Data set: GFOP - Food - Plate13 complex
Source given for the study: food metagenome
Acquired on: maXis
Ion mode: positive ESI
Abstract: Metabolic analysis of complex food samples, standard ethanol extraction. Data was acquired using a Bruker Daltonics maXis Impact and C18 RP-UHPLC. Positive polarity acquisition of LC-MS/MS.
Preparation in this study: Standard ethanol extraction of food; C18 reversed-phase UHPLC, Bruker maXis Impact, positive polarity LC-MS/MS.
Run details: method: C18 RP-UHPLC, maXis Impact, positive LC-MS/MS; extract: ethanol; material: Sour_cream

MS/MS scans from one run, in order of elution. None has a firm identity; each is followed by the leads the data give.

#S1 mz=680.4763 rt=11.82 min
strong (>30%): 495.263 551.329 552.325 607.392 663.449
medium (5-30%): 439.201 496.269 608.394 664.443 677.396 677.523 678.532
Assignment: Tentative composition C42H67NO4P+. Class: Organic phosphoric acids and derivatives. Confidence 0.86.
Assigned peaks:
  439.201: C26H32O4P+
  495.263: C30H40O4P+
  551.329: C34H48O4P+
  552.325: C33H47NO4P+
  607.392: C38H56O4P+
  663.449: C42H64O4P+
  664.443: C41H63NO4P+

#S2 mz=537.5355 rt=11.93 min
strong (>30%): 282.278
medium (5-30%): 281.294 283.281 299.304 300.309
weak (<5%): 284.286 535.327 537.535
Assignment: [M+H]+ of C34H68N2O2; a weak lead is N-[2-(hexadecanoylamino)ethyl]hexadecanamide, CCCCCCCCCCCCCCCC(=O)NCCNC(=O)CCCCCCCCCCCCCCC or something close to it. Class: Fatty Acyls. Confidence 0.68.
Candidates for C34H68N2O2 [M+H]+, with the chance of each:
  N-[2-(hexadecanoylamino)ethyl]hexadecanamide, CCCCCCCCCCCCCCCC(=O)NCCNC(=O)CCCCCCCCCCCCCCC, p=0.68
  something else, p=0.32
Assigned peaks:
  281.294: C18H37N2+
  282.278: C18H36NO+
  299.304: C18H39N2O+
  537.535: C34H69N2O2+ (precursor)

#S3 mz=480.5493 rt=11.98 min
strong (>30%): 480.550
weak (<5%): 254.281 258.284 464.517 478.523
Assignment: Tentative composition C33H70N+. Confidence 0.84.
Assigned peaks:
  254.281: C17H36N+
  464.517: C32H66N+
  480.550: C33H70N+ (precursor)

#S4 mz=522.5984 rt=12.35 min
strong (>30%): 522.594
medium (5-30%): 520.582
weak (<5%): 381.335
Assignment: Composition C36H76N+; not identified further. This scan alone may not settle the call.

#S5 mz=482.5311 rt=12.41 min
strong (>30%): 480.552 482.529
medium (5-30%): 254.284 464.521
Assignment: Likely inorganic or metal-containing ion. Confidence 0.80.

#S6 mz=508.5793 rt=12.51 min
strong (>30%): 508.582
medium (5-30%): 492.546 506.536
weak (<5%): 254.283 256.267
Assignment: Likely inorganic or metal-containing ion. Confidence 0.80.

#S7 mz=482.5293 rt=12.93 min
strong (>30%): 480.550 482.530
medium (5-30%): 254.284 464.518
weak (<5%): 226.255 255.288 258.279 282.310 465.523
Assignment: Likely inorganic or metal-containing ion. Confidence 0.80.

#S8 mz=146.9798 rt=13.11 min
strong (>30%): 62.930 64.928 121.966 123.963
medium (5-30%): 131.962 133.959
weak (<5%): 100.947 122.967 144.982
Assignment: Likely inorganic or metal-containing ion. Confidence 0.80.

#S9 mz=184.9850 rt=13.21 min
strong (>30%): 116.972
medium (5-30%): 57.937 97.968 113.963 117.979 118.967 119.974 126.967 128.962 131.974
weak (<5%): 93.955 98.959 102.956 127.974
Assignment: Likely inorganic or metal-containing ion. Confidence 0.80.
